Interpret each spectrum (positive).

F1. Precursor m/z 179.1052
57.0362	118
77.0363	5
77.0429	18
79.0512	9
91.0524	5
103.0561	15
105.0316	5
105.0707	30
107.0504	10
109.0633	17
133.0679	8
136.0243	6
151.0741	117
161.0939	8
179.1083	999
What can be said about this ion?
Neutral losses: C2H4 to 151.0741. Fragments with one fitting formula: 105.0707 C8H9+. Elutes at 38 s.

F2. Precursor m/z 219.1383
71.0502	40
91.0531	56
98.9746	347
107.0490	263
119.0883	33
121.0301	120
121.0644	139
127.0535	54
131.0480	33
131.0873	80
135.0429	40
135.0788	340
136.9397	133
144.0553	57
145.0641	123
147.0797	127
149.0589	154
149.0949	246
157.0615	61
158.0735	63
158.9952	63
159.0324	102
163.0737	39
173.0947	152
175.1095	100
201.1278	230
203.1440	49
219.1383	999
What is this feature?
Ion formula probably C14H19O2+. This scan alone may not settle the call. Elutes at 43 s.

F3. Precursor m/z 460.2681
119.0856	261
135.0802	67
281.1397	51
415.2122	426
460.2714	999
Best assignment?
Ion formula probably C26H38NO6+. Elutes at 39 s.
Assigned peaks: m/z 460.2714 C26H38NO6+ (precursor) | m/z 415.2122 C24H31O6+ (loss of C2H7N) | m/z 281.1397 C15H21O5+ | m/z 135.0802 C9H11O+ | m/z 119.0856 C9H11+

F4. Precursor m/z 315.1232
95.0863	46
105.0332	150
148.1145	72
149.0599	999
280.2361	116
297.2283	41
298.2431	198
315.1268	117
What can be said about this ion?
Tentatively Diethylene glycol dibenzoate, O=C(OCCOCCOC(=O)c1ccccc1)c1ccccc1 (C18H18O5, [M+H]+). This scan alone may not settle the call. Elutes at 43 s.
Chance of each structure for C18H18O5 [M+H]+: 0.53 Diethylene glycol dibenzoate, O=C(OCCOCCOC(=O)c1ccccc1)c1ccccc1 | 0.47 none of these
Assigned peaks: m/z 149.0599 C9H9O2+ | m/z 105.0332 C7H5O+ | m/z 95.0863 C7H11+

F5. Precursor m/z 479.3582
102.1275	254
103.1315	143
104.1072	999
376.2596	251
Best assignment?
Fragments with one fitting formula: 104.1072 C5H14NO+, 102.1275 C6H16N+. Possible markers: 104.1072 (choline). Elutes at 34 s.

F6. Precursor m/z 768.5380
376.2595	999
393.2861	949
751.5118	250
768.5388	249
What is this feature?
Tentatively CC(C)(C)C(=O)Nc1cc(NC(=O)C(C)(C)C)cc(NC(=O)C(C)(C)C)c1 (C21H33N3O3, [2M+NH4]+). Likely class: Benzene and substituted derivatives. Another ion of the same compound would help confirm this. Elutes at 35 s.
Assigned peaks: m/z 768.5388 C42H70N7O6+ (precursor) | m/z 751.5118 C42H67N6O6+ (loss of NH3) | m/z 393.2861 C21H37N4O3+ | m/z 376.2595 C21H34N3O3+

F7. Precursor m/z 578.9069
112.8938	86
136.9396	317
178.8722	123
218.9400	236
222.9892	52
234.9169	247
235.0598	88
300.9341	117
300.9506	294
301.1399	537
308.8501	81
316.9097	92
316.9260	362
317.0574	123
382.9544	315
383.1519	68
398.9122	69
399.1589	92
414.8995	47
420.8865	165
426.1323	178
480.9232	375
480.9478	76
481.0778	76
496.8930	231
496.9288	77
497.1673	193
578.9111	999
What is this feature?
Likely inorganic or metal-containing ion. Elutes at 30 s.

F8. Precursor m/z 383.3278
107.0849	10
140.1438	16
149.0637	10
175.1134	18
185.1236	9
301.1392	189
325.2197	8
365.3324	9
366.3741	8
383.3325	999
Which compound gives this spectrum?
Fragments with one fitting formula: 140.1438 C9H18N+, 107.0849 C8H11+. Elutes at 47 s.

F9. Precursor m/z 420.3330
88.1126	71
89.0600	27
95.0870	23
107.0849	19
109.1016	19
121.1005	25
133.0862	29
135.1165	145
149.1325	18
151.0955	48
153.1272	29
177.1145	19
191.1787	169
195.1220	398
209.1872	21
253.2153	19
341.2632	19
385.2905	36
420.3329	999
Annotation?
C22H46NO6+; most likely C22H42O6 as [M+NH4]+. No structure assigned. Elutes at 47 s.
Assigned peaks: m/z 420.3329 C22H46NO6+ (precursor) | m/z 195.1220 C8H19O5+ | m/z 191.1787 C14H23+ | m/z 153.1272 C10H17O+ | m/z 149.1325 C11H17+ | m/z 135.1165 C10H15+ | m/z 121.1005 C9H13+ | m/z 109.1016 C8H13+ | m/z 107.0849 C8H11+

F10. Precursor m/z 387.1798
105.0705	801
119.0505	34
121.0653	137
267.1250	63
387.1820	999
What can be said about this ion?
C22H27O6+; most likely C22H26O6 as [M+H]+. No structure assigned. Elutes at 38 s.
Chance of each structure for C22H26O6 [M+H]+: 0.51 Cc1ccc(C2OC3COC(c4ccc(C)cc4)OC3C(C(O)CO)O2)cc1 | 0.05 Cc1ccc(C2OCC(C3OC(c4ccc(C)cc4)OC3C(O)CO)O2)cc1 | 0.04 Cc1ccc(C2OCC(C(O)C(O)C3COC(c4ccc(C)cc4)O3)O2)cc1 | 0.40 none of these
Assigned peaks: m/z 387.1820 C22H27O6+ (precursor) | m/z 121.0653 C8H9O+ | m/z 105.0705 C8H9+

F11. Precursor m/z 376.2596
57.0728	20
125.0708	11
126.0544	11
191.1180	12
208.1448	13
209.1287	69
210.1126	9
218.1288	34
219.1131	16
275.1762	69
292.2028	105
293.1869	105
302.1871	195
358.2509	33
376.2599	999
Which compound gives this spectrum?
Tentatively CC(C)(C)C(=O)Nc1cc(NC(=O)C(C)(C)C)cc(NC(=O)C(C)(C)C)c1 (C21H33N3O3, [M+H]+). Likely class: Benzene and substituted derivatives. Elutes at 33 s.
Chance of each structure for C21H33N3O3 [M+H]+: 0.70 CC(C)(C)C(=O)Nc1cc(NC(=O)C(C)(C)C)cc(NC(=O)C(C)(C)C)c1 | 0.30 none of these
Assigned peaks: m/z 376.2599 C21H34N3O3+ (precursor) | m/z 358.2509 C21H32N3O2+ (loss of H2O) | m/z 302.1871 C17H24N3O2+ (loss of C4H10O) | m/z 293.1869 C16H25N2O3+ (loss of C5H9N) | m/z 292.2028 C16H26N3O2+ (loss of C5H8O) | m/z 275.1762 C16H23N2O2+ | m/z 219.1131 C12H15N2O2+ | m/z 218.1288 C12H16N3O+ | m/z 210.1126 C11H16NO3+ | m/z 209.1287 C11H17N2O2+ | m/z 208.1448 C11H18N3O+ | m/z 191.1180 C11H15N2O+ | m/z 126.0544 C6H8NO2+ | m/z 125.0708 C6H9N2O+

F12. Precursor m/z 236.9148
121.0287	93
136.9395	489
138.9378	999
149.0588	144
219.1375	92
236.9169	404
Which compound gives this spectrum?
Likely inorganic or metal-containing ion. This scan alone may not settle the call. Elutes at 28 s.

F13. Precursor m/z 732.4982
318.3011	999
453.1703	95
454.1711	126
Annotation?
Ranked ion formulas (unconfirmed): C49H66NO4+ 0.12. Elutes at 42 s.

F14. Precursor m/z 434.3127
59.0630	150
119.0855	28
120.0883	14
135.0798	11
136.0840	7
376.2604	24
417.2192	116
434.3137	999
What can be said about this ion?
Ion formula probably C23H40N5O3+. Another ion of the same compound would help confirm this. Elutes at 34 s.

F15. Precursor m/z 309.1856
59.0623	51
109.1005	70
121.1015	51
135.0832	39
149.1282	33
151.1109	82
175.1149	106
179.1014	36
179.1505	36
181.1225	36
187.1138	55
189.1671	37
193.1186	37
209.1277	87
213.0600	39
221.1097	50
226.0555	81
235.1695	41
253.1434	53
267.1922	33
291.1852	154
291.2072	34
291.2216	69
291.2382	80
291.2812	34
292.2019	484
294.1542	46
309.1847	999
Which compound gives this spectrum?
Fragments with one fitting formula: 149.1282 C6H17N2O2+, 121.1015 C9H13+, 109.1005 C8H13+. Elutes at 49 s.

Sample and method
Organism or sample type: Mus musculus
Study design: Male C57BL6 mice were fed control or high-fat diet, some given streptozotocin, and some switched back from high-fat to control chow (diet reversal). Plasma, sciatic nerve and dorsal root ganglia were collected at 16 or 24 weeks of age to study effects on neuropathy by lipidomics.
Material: dorsal root ganglia
Treatment: high-fat diet
Strain: C57BL/6
Time: 24 weeks of age
Data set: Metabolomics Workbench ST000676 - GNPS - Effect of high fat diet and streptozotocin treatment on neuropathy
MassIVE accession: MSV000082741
